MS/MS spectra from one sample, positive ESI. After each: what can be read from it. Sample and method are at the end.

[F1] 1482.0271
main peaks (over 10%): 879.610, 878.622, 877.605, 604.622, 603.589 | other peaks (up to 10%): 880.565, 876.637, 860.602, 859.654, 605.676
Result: Ion formula probably C81H150NaO17P2+. What was isolated is the M+2 isotope of that ion. Eluted at 67.9 min.

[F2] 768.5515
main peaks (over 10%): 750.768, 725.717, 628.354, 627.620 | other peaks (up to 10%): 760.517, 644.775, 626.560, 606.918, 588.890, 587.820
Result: Ion formula probably C43H79NO8P+. Eluted at 67.9 min.

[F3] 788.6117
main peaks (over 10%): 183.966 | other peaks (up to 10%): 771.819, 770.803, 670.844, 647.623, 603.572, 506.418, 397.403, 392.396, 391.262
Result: Ion formula probably C44H87NO8P+. Much of the strong signal is not assigned to this ion. Eluted at 67.8 min.

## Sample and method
Species: Mus musculus
Acquired on: LTQ Orbitrap Velos
Preparation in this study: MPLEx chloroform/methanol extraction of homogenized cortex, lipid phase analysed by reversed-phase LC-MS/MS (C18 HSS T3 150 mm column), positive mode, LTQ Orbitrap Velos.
Sample: strain: C57BL/6J; method: LC-MS/MS lipidomics, positive mode, C18 150 mm; material: brain cortex; time: 2 days; treatment: West Nile virus E218A mutant; extract: MPLEx chloroform/methanol, lipid phase
Data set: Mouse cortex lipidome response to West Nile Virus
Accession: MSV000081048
